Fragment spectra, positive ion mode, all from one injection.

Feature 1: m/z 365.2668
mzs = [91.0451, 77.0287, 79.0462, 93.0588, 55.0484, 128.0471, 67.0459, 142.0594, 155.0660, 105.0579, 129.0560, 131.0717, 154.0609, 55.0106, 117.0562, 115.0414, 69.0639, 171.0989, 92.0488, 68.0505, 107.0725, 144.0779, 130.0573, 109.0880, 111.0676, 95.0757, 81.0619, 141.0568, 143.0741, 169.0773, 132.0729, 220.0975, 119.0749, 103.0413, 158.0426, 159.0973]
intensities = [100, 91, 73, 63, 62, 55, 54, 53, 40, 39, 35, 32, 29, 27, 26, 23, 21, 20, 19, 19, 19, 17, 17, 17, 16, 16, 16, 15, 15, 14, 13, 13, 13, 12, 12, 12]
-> Composition C22H37O4+; not identified further. This scan alone may not settle the call. Much of the strong signal is not assigned to this ion. RT = 1.6 min

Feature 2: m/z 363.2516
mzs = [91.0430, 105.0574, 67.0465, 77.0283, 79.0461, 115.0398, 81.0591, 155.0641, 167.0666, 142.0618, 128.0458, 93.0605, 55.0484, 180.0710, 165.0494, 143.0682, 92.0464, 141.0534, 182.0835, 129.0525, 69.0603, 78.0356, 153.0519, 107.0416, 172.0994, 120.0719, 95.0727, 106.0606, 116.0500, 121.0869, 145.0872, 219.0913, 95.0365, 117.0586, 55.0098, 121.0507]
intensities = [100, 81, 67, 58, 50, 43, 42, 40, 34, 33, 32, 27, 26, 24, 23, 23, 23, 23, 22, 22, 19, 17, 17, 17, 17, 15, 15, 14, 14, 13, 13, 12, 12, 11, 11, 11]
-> Composition C22H35O4+; not identified further. This scan alone may not settle the call. Much of the strong signal is not assigned to this ion. RT = 1.6 min

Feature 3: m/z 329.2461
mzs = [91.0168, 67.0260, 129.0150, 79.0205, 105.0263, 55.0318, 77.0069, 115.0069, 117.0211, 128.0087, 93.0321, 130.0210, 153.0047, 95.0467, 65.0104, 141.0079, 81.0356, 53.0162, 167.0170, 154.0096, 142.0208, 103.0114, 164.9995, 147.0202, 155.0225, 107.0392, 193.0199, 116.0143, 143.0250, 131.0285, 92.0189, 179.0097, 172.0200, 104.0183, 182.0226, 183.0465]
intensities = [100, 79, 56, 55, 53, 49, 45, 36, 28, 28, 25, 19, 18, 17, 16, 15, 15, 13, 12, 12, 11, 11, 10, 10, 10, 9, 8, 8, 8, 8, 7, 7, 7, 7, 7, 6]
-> Composition C22H33O2+; not identified further. This scan alone may not settle the call. Much of the strong signal is not assigned to this ion. RT = 1.6 min

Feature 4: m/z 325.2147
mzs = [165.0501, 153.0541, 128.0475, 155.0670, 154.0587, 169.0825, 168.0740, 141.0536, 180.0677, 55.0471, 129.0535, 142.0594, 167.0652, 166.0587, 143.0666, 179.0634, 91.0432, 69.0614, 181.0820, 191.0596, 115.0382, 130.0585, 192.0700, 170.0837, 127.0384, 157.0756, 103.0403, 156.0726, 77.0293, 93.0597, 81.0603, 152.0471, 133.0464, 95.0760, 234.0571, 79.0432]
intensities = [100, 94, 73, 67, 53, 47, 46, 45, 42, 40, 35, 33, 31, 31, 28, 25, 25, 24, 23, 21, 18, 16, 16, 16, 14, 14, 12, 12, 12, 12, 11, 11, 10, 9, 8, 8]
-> Ion formula probably C22H29O2+. This scan alone may not settle the call. Much of the strong signal is not assigned to this ion. RT = 1.6 min

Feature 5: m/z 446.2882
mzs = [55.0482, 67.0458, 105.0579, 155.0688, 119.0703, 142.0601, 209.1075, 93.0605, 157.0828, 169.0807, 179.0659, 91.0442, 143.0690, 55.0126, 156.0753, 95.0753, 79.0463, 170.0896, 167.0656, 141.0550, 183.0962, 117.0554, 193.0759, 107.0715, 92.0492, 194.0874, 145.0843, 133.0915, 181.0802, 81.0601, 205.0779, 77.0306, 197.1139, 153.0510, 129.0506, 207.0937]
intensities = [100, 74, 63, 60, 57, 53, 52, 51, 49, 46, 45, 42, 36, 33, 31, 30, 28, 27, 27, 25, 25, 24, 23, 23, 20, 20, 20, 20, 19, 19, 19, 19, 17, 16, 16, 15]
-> Ion formula probably C26H40NO5+. This scan alone may not settle the call. Much of the strong signal is not assigned to this ion. RT = 1.6 min

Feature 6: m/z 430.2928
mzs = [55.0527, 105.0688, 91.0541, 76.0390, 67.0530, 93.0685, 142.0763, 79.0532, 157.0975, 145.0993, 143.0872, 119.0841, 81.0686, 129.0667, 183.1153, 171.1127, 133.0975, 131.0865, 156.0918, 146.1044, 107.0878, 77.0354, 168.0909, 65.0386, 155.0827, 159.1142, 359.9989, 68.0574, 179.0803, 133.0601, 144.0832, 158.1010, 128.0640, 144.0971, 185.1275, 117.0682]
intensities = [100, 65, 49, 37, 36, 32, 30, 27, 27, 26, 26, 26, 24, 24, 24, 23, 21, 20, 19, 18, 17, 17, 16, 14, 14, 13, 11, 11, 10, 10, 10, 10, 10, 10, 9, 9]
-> Ion formula probably C26H40NO4+. RT = 1.7 min.
Peak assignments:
- 183.1153 C14H15+
- 145.0993 C11H13+
- 131.0865 C10H11+
- 119.0841 C9H11+
- 117.0682 C9H9+
- 105.0688 C8H9+
- 93.0685 C7H9+
- 91.0541 C7H7+
- 81.0686 C6H9+
- 79.0532 C6H7+
- 76.0390 C2H6NO2+
- 67.0530 C5H7+
- 65.0386 C5H5+
- 55.0527 C4H7+

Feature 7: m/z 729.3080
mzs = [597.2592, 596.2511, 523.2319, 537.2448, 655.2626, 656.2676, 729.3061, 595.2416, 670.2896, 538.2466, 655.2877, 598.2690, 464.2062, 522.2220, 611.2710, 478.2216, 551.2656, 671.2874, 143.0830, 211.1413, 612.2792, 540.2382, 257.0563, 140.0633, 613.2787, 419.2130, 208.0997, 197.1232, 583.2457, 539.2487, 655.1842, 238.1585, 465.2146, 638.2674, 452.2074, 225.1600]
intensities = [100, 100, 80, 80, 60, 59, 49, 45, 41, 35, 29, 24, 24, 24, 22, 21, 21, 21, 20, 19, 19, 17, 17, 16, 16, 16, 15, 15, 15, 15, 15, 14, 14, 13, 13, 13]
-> Likely formula C34H44N6O12 ([M+H]+, ion C34H45N6O12+). This scan alone may not settle the call. RT = 1.7 min.
Chance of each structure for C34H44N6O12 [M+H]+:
- Cc1c2oc3c(C)ccc(C(=O)NC(C(=O)NC(C(=O)O)C(C)C)C(C)O)c3nc-2c(C(=O)NC(C(=O)NC(C(=O)O)C(C)C)C(C)O)c(N)c1=O 0.35
- not listed 0.65
Peak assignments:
- 729.3061 C34H45N6O12+ precursor
- 671.2874 C33H43N4O11+
- 655.2626 C32H39N4O11+
- 595.2416 C30H35N4O9+
- 464.2062 C27H30NO6+
- 238.1585 C17H20N+
- 225.1600 C12H21N2O2+
- 197.1232 C5H17N4O4+

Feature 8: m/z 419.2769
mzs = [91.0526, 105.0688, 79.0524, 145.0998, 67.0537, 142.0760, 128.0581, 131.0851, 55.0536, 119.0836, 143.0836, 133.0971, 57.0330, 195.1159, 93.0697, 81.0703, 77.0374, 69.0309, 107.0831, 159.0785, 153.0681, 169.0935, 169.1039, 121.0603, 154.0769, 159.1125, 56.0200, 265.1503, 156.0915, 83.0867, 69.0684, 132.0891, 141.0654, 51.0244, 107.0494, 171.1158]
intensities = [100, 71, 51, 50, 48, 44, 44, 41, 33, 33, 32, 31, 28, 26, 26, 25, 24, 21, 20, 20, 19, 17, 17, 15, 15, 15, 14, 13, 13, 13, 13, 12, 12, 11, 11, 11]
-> [M+H]+ of C25H38O5; a weak lead is Simvastatin, CCC(C)(C)C(=O)OC1CC(C)C=C2C=CC(C)C(CCC3CC(O)CC(=O)O3)C21 or something close to it. RT = 1.7 min.
Chance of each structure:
- Simvastatin, CCC(C)(C)C(=O)OC1CC(C)C=C2C=CC(C)C(CCC3CC(O)CC(=O)O3)C21 as [M+H]+ 0.44
- Simvastatin acid, CCC(C)(C)C(=O)OC1CC(C)C=C2C=CC(C)C(CCC(O)CC(O)CC(=O)O)C21 as [M+H-H2O]+ 0.06
- CC=C(C)C(=O)OCC1(C)C(=O)CCC2(C)C3CCC4CC3(CCC12)CC4(O)CO as [M+H]+ 0.04
- not listed 0.46
Peak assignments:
- 195.1159 C15H15+
- 171.1158 C13H15+
- 159.0785 C11H11O+
- 153.0681 C12H9+
- 145.0998 C11H13+
- 143.0836 C11H11+
- 131.0851 C10H11+
- 119.0836 C9H11+
- 107.0494 C7H7O+
- 105.0688 C8H9+
- 93.0697 C7H9+
- 91.0526 C7H7+
- 83.0867 C6H11+
- 81.0703 C6H9+
- 79.0524 C6H7+
- 77.0374 C6H5+
- 69.0684 C5H9+
- 67.0537 C5H7+
- 57.0330 C3H5O+
- 55.0536 C4H7+

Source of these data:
Species: Antarctic bacteria
Mass spectrometer: Agilent QTOF
Study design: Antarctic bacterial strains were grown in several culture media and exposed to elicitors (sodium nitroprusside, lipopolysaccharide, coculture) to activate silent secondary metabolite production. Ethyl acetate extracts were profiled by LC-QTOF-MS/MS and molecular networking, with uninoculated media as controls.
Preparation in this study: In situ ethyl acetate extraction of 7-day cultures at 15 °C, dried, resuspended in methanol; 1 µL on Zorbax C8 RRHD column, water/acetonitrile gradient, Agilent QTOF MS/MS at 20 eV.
Medium: CGA
Title: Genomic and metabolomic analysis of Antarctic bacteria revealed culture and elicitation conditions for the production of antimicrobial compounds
Tags: Metabolome, Antarctic, Bacteria
Repository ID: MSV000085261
